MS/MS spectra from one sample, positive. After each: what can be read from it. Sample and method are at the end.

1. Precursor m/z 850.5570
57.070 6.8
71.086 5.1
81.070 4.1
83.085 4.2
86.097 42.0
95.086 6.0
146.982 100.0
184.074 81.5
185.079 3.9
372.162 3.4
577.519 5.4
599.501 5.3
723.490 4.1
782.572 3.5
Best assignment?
No confident match or formula. Observed at 513 s.

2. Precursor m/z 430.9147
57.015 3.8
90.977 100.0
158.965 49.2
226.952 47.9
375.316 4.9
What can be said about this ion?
Probably not a sample metabolite as such: salt cluster ion, C6H6O12Na7+. Observed at 551 s.

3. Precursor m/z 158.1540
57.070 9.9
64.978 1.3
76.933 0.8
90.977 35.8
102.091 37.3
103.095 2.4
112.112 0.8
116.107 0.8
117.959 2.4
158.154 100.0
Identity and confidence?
Likely formula C9H19NO ([M+H]+, ion C9H20NO+). Observed at 513 s.
Peak formulas, by exact mass: 57.070: C4H9+ loss of C5H11NO; 102.091: C5H12NO+ loss of C4H8; 158.154: C9H20NO+ precursor

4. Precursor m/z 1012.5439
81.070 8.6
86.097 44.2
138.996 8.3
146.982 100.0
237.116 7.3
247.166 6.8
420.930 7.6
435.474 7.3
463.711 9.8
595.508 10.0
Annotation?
No confident match or formula. Observed at 523 s.

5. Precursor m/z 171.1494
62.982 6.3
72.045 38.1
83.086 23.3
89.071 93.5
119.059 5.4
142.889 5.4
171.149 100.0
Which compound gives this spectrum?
Likely formula C9H18N2O ([M+H]+, ion C9H19N2O+). Observed at 538 s.
Peak formulas, by exact mass: 72.045: C3H6NO+ loss of C6H13N; 83.086: C6H11+ loss of C3H8N2O; 89.071: C3H9N2O+ loss of C6H10; 171.149: C9H19N2O+ precursor
Candidates for C9H18N2O [M+H]+, with the chance of each: 3-Cyclohexyl-1,1-dimethylurea, CN(C)C(=O)NC1CCCCC1, p=0.28; other, p=0.72

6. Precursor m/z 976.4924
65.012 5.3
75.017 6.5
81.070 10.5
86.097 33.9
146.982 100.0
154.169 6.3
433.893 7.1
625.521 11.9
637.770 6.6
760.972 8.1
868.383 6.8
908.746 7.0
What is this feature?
Not annotated. Observed at 541 s.

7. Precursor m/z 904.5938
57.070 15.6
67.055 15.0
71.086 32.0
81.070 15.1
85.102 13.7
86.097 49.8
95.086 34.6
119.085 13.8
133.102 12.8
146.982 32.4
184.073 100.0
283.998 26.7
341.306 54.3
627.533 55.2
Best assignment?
Ion formula probably C47H87NO13P+. Another ion of the same compound would help confirm this. Observed at 519 s.
Peak formulas, by exact mass: 57.070: C4H9+; 67.055: C5H7+; 71.086: C5H11+; 81.070: C6H9+; 85.102: C6H13+; 95.086: C7H11+; 119.085: C9H11+; 133.102: C10H13+; 184.073: C5H15NO4P+; 341.306: C21H41O3+; 627.533: C41H71O4+

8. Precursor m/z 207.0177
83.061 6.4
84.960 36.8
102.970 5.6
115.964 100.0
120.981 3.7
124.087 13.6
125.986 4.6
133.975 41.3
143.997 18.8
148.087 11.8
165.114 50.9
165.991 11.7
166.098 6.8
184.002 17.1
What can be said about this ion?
No confident match or formula. Observed at 512 s.

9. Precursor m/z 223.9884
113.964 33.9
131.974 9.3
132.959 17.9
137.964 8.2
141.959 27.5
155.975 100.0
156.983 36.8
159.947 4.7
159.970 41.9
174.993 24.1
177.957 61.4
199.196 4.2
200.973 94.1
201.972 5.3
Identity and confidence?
Likely inorganic or metal-containing ion. Observed at 527 s.

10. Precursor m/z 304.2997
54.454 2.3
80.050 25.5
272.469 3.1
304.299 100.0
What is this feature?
Ion formula C21H38N+; adduct and structure open. This scan alone may not settle the call. Observed at 536 s.
Peak formulas, by exact mass: 80.050: C5H6N+; 304.299: C21H38N+ precursor

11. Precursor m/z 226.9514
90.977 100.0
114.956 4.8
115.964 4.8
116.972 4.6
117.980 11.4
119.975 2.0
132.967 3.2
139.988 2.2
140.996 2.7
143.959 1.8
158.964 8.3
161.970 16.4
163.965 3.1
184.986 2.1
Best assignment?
Likely inorganic or metal-containing ion. Observed at 526 s.

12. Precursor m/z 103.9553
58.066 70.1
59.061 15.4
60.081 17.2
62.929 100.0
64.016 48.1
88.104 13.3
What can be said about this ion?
No annotation. Observed at 547 s.

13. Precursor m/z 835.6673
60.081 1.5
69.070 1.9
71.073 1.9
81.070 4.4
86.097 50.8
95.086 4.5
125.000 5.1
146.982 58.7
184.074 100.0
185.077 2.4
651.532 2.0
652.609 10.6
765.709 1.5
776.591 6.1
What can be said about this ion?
Ion formula probably C47H93N2NaO6P+. Observed at 525 s.
Peak formulas, by exact mass: 81.070: C6H9+; 86.097: C5H12N+; 95.086: C7H11+; 146.982: C2H5NaO4P+; 776.591: C44H84NNaO6P+ loss of C3H9N

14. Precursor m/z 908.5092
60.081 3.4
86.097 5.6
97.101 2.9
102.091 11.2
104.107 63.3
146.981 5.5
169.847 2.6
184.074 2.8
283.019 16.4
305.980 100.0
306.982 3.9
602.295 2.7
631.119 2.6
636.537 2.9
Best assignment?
No confident match or formula. Observed at 536 s.

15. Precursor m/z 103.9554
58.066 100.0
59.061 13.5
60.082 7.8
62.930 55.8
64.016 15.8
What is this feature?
Not annotated. Observed at 516 s.

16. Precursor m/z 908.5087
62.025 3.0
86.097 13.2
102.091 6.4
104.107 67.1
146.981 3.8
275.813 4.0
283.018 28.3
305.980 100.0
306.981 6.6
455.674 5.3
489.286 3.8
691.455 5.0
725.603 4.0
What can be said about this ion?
Unknown. Observed at 505 s.

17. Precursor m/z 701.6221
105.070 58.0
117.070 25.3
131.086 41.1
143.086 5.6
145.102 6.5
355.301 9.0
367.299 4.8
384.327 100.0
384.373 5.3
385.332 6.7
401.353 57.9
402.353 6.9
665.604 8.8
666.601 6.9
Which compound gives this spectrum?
Ion formula probably C44H81N2O4+. Observed at 533 s.
Peak formulas, by exact mass: 105.070: C8H9+; 117.070: C9H9+; 131.086: C10H11+; 143.086: C11H11+; 145.102: C11H13+; 355.301: C25H39O+; 367.299: C26H39O+; 384.327: C26H42NO+; 401.353: C26H45N2O+
Candidates for C44H80N2O4 [M+H]+, with the chance of each: CCCCCCC(O)CCCCCCCCCCC(=O)NCc1cccc(CNC(=O)CCCCCCCCCCC(O)CCCCCC)c1, p=0.53; other, p=0.47

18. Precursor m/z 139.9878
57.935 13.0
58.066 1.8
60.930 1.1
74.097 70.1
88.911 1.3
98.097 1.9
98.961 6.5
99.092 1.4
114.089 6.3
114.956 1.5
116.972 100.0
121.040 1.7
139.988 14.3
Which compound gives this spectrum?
Likely inorganic or metal-containing ion. This scan alone may not settle the call. Observed at 528 s.

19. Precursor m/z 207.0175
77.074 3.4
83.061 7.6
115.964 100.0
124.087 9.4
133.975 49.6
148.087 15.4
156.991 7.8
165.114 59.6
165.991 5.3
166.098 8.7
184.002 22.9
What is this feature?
Not annotated. Observed at 545 s.

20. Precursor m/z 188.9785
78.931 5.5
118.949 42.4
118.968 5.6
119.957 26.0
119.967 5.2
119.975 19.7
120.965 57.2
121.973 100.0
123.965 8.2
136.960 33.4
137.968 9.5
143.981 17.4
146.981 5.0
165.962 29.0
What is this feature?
Likely inorganic or metal-containing ion. Observed at 540 s.

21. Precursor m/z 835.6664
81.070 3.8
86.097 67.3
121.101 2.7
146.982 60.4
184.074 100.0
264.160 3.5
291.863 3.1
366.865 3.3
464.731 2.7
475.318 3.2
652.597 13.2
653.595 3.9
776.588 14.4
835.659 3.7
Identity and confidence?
Ion formula probably C47H93N2NaO6P+. Observed at 555 s.
Peak formulas, by exact mass: 86.097: C5H12N+; 146.982: C2H5NaO4P+; 835.659: C47H93N2NaO6P+ precursor

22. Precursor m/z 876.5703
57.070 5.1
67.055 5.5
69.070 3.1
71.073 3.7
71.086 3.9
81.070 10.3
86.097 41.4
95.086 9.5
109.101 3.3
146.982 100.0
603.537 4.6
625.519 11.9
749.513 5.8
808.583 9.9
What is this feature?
No confident match or formula. Observed at 553 s.

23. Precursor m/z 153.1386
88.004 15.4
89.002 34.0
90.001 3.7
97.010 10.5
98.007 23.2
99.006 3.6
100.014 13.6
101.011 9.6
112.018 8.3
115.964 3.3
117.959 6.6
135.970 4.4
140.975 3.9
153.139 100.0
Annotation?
Ion formula probably C9H17N2+. This scan alone may not settle the call. Observed at 532 s.

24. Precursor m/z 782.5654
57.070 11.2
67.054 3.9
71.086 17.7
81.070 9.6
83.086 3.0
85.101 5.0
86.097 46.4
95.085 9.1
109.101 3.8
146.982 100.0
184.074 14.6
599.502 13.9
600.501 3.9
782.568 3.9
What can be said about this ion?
Ion formula probably C42H82NNaO8P+. Class: Glycerophospholipids. Observed at 549 s.
Peak formulas, by exact mass: 57.070: C4H9+; 71.086: C5H11+; 81.070: C6H9+; 85.101: C6H13+; 86.097: C5H12N+; 95.085: C7H11+; 146.982: C2H5NaO4P+; 782.568: C42H82NNaO8P+ precursor

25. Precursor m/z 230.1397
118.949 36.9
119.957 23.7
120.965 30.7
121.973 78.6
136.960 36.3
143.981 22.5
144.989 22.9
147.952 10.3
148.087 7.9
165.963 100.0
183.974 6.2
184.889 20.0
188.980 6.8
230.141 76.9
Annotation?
Ion formula C12H16N5+; adduct and structure open. This scan alone may not settle the call. Some main peaks are unassigned, so the spectrum may be mixed. Observed at 541 s.

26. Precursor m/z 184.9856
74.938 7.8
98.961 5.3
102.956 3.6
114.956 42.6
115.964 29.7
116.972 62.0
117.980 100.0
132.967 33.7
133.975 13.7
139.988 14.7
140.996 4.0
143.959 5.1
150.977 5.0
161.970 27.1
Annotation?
Likely inorganic or metal-containing ion. Observed at 518 s.

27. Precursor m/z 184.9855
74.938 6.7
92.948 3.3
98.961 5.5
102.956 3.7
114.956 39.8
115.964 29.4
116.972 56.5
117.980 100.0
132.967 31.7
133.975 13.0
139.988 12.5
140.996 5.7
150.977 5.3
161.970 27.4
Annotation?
Likely inorganic or metal-containing ion. Observed at 548 s.

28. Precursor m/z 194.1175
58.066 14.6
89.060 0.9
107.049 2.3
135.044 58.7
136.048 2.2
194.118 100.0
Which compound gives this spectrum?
[M]+ of C11H16NO2; best candidate, uncertain: (4-carboxyphenyl)methyl-trimethylazanium, C[N+](C)(C)Cc1ccc(C(=O)O)cc1. Observed at 512 s.
Peak formulas, by exact mass: 58.066: C3H8N+ loss of C8H8O2; 135.044: C8H7O2+ loss of C3H9N; 194.118: C11H16NO2+ precursor
Candidates for C11H16NO2 [M]+, with the chance of each: (4-carboxyphenyl)methyl-trimethylazanium, C[N+](C)(C)Cc1ccc(C(=O)O)cc1, p=0.58; (3-carboxyphenyl)methyl-trimethylazanium, C[N+](C)(C)Cc1cccc(C(=O)O)c1, p=0.06; other, p=0.36

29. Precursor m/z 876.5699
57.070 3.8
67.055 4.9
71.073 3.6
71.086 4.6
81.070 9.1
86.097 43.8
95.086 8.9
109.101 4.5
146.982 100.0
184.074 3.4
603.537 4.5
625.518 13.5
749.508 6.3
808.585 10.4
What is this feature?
Not annotated. Observed at 523 s.

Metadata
This injection: a blank or control run
